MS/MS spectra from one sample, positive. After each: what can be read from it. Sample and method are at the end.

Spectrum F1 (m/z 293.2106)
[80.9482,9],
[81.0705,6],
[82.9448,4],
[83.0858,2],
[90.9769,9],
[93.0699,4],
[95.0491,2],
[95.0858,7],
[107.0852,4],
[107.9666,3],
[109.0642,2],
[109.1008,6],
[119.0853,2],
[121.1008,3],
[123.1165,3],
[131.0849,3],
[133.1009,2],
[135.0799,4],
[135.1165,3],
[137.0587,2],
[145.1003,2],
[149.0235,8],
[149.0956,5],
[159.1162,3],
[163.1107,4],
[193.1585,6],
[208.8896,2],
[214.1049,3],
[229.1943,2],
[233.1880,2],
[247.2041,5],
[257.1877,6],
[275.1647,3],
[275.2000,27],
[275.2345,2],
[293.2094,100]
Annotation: Losses from the precursor: H2O to 275.2000. Small ions: 135.1165 C10H15+, 133.1009 C10H13+, 123.1165 C9H15+, 121.1008 C9H13+, 119.0853 C9H11+, 109.1008 C8H13+, 107.0852 C8H11+, 95.0858 C7H11+, 95.0491 C6H7O+, 93.0699 C7H9+, 83.0858 C6H11+. No formula scored well. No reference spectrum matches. Eluted at 1233 s. Energy setting: 25.

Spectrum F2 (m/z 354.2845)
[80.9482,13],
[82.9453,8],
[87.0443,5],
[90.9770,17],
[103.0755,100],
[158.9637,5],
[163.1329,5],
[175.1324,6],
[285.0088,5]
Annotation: Ion formula probably C17H40NO6+. Eluted at 1226 s. Energy setting: 25.
Annotated peaks: 175.1324: C9H19O3+ | 163.1329: C8H19O3+ | 103.0755: C5H11O2+ | 87.0443: C4H7O2+
Candidates for C17H36O6 [M+NH4]+, with the chance of each: CCCCOCCOCCOCOCCOCCOCCCC (0.33) | not listed (0.67)

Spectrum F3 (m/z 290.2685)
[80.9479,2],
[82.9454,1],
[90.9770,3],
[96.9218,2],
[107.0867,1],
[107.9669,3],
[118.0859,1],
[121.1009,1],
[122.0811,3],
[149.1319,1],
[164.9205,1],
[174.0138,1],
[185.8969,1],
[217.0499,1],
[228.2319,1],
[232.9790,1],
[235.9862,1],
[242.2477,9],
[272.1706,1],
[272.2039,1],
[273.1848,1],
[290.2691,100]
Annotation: Ion formula probably C16H36NO3+. Eluted at 1233 s. Energy setting: 25.

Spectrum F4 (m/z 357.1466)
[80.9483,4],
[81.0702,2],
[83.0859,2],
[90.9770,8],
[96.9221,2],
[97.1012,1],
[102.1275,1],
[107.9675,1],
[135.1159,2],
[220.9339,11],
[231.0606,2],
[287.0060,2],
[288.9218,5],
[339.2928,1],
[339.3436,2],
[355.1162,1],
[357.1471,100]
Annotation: Small ions: 102.1275 C6H16N+, 97.1012 C7H13+, 83.0859 C6H11+, 81.0702 C6H9+. No formula scored well. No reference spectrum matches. Eluted at 1228 s. Energy setting: 25.

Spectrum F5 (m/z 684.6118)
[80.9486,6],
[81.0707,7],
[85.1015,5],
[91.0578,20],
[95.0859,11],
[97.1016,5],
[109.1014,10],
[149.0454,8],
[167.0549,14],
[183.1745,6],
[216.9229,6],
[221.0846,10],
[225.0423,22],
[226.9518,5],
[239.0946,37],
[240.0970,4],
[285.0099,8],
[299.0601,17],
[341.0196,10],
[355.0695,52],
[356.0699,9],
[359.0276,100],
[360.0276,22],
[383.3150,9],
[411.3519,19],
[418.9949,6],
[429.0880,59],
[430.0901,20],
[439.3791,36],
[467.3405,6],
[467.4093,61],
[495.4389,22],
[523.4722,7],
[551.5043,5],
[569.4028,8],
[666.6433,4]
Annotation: Likely siloxane background ion. The spectrum may be mixed. Eluted at 1232 s. Energy setting: 25.

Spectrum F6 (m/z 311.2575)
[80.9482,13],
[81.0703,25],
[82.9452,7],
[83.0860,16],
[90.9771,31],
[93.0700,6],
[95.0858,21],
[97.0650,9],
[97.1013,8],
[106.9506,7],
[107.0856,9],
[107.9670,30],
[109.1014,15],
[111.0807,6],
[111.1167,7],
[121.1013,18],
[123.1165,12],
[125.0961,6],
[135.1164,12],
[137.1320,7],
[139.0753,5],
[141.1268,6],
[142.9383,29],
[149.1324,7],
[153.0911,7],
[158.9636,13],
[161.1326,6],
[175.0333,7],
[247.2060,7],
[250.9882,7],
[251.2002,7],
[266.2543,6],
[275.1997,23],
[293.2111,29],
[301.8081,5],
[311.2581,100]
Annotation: Ion formula probably C19H35O3+. May be an in-source fragment. The spectrum may be mixed. Eluted at 1226 s. Energy setting: 25.
Annotated peaks: 311.2581: C19H35O3+ (precursor) | 251.2002: C16H27O2+ (C3H8O lost) | 247.2060: C17H27O+ (C2H8O2 lost) | 161.1326: C12H17+ | 153.0911: C9H13O2+ | 149.1324: C11H17+ | 141.1268: C9H17O+ | 139.0753: C8H11O2+ | 137.1320: C10H17+ | 135.1164: C10H15+ | 125.0961: C8H13O+ | 123.1165: C9H15+ | 121.1013: C9H13+ | 111.1167: C8H15+ | 111.0807: C7H11O+ | 109.1014: C8H13+ | 107.0856: C8H11+ | 97.1013: C7H13+ | 97.0650: C6H9O+ | 95.0858: C7H11+ | 93.0700: C7H9+ | 83.0860: C6H11+ | 81.0703: C6H9+

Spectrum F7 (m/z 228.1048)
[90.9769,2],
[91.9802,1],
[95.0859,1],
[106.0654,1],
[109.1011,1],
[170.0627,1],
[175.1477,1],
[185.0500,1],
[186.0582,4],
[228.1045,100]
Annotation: Losses from the precursor: C3H6 to 186.0582. Small ions: 109.1011 C8H13+, 106.0654 C7H8N+, 95.0859 C7H11+. No formula scored well. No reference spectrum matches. Eluted at 1223 s. Energy setting: 25.

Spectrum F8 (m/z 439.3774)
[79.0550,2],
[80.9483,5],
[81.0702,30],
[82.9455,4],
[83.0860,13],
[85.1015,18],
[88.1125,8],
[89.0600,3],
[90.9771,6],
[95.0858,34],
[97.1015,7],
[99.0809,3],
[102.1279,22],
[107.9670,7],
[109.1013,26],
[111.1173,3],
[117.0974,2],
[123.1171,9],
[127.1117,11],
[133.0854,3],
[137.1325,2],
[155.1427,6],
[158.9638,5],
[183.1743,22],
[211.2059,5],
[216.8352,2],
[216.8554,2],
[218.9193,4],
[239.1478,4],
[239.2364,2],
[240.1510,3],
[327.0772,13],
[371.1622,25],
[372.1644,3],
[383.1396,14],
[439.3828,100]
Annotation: Small ions: 155.1427 C10H19O+, 137.1325 C10H17+, 127.1117 C8H15O+, 123.1171 C9H15+, 111.1173 C8H15+, 109.1013 C8H13+, 102.1279 C6H16N+, 99.0809 C6H11O+, 97.1015 C7H13+, 95.0858 C7H11+, 89.0600 C4H9O2+, 88.1125 C5H14N+, 85.1015 C6H13+, 83.0860 C6H11+, 81.0702 C6H9+. No formula scored well. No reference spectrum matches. Eluted at 1228 s. Energy setting: 25.

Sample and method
Organism: Homo sapiens
MS platform: ABI Sciex 6600 TripleTOF
Sample: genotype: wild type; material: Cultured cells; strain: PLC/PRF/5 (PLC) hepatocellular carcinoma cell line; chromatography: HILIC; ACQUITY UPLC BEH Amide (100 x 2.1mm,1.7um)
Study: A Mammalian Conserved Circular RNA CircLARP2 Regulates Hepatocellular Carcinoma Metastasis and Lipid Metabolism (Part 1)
